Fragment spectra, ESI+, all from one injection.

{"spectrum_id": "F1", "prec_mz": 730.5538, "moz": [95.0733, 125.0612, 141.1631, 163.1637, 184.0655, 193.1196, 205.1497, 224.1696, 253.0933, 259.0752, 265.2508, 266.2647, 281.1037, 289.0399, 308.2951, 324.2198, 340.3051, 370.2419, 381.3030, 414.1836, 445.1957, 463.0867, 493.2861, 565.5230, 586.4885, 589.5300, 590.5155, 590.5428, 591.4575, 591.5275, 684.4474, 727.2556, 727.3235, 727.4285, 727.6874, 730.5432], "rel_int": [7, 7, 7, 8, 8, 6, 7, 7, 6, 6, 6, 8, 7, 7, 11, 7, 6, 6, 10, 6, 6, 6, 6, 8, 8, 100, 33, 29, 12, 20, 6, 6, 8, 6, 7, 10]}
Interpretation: Precursor loses C2H8NO4P to 589.5300. Fragments with one fitting formula: 141.1631 C10H21+. Formula: undetermined. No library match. Elutes at 12.5 min.

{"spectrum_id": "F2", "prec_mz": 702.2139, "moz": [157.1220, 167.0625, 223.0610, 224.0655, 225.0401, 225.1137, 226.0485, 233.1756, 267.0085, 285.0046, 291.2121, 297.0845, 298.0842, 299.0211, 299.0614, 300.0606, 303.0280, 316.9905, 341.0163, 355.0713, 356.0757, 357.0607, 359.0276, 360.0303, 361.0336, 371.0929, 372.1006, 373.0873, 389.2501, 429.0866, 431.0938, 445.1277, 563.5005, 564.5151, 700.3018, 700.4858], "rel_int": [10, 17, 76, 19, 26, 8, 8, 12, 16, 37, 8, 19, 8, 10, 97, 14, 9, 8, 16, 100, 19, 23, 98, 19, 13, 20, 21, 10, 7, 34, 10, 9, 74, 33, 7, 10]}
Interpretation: Reads as siloxane background ion. This scan alone may not settle the call. (p = 0.85). Elutes at 12.8 min.

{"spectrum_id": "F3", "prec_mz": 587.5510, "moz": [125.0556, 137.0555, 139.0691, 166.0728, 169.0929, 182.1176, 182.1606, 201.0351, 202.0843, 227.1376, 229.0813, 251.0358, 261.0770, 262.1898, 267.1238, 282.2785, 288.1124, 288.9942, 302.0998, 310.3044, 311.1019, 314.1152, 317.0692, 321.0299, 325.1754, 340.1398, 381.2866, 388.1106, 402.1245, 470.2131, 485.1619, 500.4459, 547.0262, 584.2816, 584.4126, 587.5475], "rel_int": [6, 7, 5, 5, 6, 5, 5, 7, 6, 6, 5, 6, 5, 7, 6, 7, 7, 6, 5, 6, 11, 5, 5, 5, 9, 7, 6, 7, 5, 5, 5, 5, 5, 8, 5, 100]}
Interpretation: Composition C36H72N2NaO2+; not identified further. This ion alone may not settle the call. Elutes at 13.0 min.

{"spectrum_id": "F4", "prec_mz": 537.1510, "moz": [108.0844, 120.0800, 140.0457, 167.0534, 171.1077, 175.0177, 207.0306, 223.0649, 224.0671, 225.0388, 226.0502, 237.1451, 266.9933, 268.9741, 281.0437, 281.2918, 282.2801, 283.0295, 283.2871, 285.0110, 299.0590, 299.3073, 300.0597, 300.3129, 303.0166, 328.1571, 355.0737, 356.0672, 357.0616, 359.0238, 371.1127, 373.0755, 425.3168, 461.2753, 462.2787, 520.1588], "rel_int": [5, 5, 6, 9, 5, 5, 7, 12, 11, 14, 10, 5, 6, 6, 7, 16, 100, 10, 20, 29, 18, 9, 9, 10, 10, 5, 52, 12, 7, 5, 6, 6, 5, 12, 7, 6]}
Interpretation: Reads as siloxane background ion. This scan alone may not settle the call. (p = 0.92). Elutes at 12.0 min.

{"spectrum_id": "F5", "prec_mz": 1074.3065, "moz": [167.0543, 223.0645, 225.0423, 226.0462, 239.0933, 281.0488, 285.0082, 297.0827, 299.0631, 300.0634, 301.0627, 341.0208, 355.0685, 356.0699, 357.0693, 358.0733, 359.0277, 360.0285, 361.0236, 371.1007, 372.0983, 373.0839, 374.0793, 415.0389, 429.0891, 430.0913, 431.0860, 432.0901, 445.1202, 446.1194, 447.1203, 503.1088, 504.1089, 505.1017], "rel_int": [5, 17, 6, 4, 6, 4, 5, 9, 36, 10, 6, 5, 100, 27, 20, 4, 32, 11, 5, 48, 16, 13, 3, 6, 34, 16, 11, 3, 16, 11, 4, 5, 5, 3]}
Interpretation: Reads as siloxane background ion. (p = 0.95). Elutes at 12.3 min.

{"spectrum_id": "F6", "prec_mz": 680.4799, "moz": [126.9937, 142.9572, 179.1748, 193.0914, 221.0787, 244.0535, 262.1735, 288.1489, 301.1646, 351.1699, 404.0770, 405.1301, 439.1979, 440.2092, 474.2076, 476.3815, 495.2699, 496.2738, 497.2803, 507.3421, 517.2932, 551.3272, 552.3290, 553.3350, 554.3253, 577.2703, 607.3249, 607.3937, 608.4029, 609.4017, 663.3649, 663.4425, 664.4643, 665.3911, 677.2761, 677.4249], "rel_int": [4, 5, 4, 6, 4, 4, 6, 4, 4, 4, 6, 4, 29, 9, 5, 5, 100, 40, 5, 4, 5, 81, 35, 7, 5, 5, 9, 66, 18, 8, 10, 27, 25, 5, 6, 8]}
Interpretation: Best ion formula, uncertain: C42H67NO4P+. Class: Organic phosphoric acids and derivatives. (p = 0.86). Elutes at 12.6 min.
Annotated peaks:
- 476.3815 = C26H55NO4P+
- 495.2699 = C30H40O4P+
- 497.2803 = C30H42O4P+
- 551.3272 = C34H48O4P+
- 607.3937 = C38H56O4P+ loss of C4H11N
- 609.4017 = C38H58O4P+ loss of C4H9N

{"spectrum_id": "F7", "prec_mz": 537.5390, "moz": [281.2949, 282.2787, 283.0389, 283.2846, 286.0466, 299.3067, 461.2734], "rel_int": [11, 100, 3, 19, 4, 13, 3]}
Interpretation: Ion C34H69N2O2+, likely [M+H]+ of C34H68N2O2; structure open. Class: Fatty Acyls. (p = 0.85). Elutes at 12.6 min.
Ranked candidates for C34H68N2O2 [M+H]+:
- N-[2-(hexadecanoylamino)ethyl]hexadecanamide, CCCCCCCCCCCCCCCC(=O)NCCNC(=O)CCCCCCCCCCCCCCC (0.52)
- other (0.48)
Annotated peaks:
- 281.2949 = C18H37N2+
- 282.2787 = C18H36NO+
- 299.3067 = C18H39N2O+

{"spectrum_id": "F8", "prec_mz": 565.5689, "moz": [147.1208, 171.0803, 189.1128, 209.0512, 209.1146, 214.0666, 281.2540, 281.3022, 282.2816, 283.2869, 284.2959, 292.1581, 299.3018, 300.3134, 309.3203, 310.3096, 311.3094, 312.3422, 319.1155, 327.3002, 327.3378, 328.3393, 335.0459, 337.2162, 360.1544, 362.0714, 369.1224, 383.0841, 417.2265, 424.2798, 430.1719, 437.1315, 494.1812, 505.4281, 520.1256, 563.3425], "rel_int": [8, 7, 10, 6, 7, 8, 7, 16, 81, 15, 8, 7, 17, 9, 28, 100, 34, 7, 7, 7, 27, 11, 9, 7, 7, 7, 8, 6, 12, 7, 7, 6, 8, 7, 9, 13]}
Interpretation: Best ion formula, uncertain: C36H73N2O2+. (p = 0.57). Elutes at 13.0 min.
Ranked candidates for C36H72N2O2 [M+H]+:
- N-[2-(hexadecanoylamino)ethyl]octadecanamide, CCCCCCCCCCCCCCCCCC(=O)NCCNC(=O)CCCCCCCCCCCCCCC (0.20)
- N-[4-(hexadecanoylamino)butyl]hexadecanamide, CCCCCCCCCCCCCCCC(=O)NCCCCNC(=O)CCCCCCCCCCCCCCC (0.11)
- other (0.69)
Annotated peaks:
- 282.2816 = C18H36NO+
- 284.2959 = C18H38NO+
- 310.3096 = C20H40NO+
- 311.3094 = C19H39N2O+
- 327.3002 = C19H39N2O2+
- 327.3378 = C20H43N2O+

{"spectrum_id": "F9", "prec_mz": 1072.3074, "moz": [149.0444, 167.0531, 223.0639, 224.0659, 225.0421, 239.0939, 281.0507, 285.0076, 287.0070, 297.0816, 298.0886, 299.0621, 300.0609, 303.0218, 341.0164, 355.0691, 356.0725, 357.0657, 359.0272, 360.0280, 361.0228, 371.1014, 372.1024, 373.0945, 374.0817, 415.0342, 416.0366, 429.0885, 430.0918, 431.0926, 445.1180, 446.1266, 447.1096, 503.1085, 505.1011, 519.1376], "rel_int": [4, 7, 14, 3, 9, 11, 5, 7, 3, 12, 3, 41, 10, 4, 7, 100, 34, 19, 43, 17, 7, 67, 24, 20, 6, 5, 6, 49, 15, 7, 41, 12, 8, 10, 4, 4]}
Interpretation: Reads as siloxane background ion. (p = 0.95). Elutes at 12.3 min.

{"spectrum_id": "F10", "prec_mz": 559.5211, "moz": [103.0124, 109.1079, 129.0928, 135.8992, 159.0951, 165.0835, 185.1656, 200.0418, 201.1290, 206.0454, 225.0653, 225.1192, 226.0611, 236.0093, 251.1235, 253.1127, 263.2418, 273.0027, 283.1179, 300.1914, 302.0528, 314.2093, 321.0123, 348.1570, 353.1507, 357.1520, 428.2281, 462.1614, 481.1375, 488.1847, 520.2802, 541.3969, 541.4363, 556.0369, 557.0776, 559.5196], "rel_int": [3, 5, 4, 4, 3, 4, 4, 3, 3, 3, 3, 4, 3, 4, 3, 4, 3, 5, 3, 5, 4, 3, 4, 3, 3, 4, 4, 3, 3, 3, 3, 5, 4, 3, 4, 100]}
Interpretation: Composition C34H68N2NaO2+; not identified further. This ion alone may not settle the call. Elutes at 12.7 min.

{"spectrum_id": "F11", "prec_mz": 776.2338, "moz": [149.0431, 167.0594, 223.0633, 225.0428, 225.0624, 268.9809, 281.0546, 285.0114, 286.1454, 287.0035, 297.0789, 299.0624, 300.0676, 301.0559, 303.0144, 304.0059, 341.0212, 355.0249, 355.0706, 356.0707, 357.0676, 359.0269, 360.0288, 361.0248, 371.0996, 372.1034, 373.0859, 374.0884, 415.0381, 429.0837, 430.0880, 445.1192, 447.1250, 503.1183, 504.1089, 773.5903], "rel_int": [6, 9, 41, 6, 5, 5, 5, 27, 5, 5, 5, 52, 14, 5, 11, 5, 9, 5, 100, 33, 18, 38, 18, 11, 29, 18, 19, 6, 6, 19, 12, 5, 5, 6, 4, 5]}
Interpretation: Reads as siloxane background ion. (p = 0.95). Elutes at 12.6 min.

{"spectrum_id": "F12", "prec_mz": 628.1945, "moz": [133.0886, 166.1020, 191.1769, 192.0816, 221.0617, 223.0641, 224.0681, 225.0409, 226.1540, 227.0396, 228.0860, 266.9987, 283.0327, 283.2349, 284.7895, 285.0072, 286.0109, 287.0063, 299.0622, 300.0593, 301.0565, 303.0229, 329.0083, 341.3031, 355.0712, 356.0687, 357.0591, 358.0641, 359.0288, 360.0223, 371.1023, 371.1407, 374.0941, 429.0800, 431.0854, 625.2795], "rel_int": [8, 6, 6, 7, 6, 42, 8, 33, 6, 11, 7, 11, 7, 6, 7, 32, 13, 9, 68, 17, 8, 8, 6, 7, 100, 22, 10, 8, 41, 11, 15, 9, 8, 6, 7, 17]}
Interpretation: Reads as siloxane background ion. (p = 0.95). Elutes at 12.3 min.

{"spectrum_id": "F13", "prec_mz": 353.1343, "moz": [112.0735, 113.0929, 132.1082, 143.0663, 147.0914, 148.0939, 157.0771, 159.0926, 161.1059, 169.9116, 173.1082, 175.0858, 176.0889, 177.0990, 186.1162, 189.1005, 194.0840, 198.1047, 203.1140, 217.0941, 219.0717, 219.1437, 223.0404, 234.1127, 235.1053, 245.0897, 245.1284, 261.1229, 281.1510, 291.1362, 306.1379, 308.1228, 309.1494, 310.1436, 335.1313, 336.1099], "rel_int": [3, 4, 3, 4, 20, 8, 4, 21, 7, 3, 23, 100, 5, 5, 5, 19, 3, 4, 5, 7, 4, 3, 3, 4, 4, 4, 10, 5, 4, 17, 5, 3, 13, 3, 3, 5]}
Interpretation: Best ion formula, uncertain: C16H21N2O7+. (p = 0.54). Elutes at 11.7 min.
Ranked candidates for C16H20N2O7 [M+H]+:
- Cc1cc2nc(C(=O)O)c(=O)n(CC(O)C(O)C(O)CO)c2cc1C (0.19)
- O=C(O)CCC(=O)OCC1Cc2nc3c(nc2CO1)CC(CO)OC3 (in silico) (0.04)
- O=C(O)CCC(=O)OCC1OCCc2nc3c(nc21)COC(CO)C3 (in silico) (0.03)
- other (0.74)
Annotated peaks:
- 147.0914 = C9H11N2+
- 159.0926 = C10H11N2+
- 161.1059 = C10H13N2+
- 173.1082 = C11H13N2+
- 175.0858 = C10H11N2O+
- 189.1005 = C11H13N2O+
- 245.1284 = C14H17N2O2+
- 261.1229 = C14H17N2O3+ loss of C2H4O4
- 291.1362 = C15H19N2O4+ loss of CH2O3
- 336.1099 = C16H18NO7+ loss of NH3

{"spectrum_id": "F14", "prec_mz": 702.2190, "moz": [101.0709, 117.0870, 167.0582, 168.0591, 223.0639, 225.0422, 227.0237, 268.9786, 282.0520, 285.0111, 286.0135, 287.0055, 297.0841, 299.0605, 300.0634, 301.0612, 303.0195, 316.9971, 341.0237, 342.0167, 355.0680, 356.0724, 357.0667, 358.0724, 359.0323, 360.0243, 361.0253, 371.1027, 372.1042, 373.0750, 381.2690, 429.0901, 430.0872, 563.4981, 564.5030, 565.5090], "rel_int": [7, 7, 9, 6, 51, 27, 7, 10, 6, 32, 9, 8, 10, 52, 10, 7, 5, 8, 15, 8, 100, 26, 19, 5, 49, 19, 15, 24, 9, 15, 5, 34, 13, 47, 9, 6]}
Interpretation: Reads as siloxane background ion. (p = 0.95). Elutes at 12.8 min.

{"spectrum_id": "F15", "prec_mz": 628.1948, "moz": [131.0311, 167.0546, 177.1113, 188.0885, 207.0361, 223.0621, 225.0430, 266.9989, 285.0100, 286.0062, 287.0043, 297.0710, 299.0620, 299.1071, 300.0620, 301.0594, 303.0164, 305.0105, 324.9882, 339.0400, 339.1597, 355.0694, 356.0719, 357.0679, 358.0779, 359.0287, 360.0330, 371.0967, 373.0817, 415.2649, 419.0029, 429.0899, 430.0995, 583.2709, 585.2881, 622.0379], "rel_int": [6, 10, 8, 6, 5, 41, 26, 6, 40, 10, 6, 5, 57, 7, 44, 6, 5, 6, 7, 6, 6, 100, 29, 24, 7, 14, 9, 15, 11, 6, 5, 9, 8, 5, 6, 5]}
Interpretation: Composition C27H34NO16+; not identified further. This scan alone may not settle the call. (p = 0.94). Elutes at 12.3 min.
Annotated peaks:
- 167.0546 = C5H11O6+
- 177.1113 = C8H17O4+
- 223.0621 = C11H11O5+
- 266.9989 = C7H7O11+
- 285.0100 = C7H9O12+
- 286.0062 = C6H8NO12+
- 287.0043 = C10H7O10+
- 299.0620 = C9H15O11+
- 299.1071 = C21H15O2+
- 324.9882 = C5H9O16+
- 339.0400 = C7H15O15+
- 339.1597 = C21H23O4+
- 357.0679 = C11H17O13+
- 360.0330 = C16H10NO9+
- 371.0967 = C16H19O10+
- 429.0899 = C14H21O15+
- 430.0995 = C17H20NO12+

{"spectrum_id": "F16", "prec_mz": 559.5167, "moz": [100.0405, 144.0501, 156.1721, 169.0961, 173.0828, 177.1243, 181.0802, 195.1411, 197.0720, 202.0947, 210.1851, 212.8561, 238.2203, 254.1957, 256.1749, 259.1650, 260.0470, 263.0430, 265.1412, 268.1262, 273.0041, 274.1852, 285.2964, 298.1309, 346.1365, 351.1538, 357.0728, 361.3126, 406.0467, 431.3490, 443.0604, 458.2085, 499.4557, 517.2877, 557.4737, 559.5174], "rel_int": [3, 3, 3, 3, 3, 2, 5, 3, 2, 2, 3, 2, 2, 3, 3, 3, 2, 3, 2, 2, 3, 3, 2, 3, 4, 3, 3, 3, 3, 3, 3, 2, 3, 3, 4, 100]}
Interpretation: Composition C34H68N2NaO2+; not identified further. This ion alone may not settle the call. Elutes at 12.8 min.

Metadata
Species named by the depositors: Colostethus panamansis
Acquired on: maXis
Sample metadata: medium: R2A broth; setting: dorsal skin; extract: ethyl acetate
Title: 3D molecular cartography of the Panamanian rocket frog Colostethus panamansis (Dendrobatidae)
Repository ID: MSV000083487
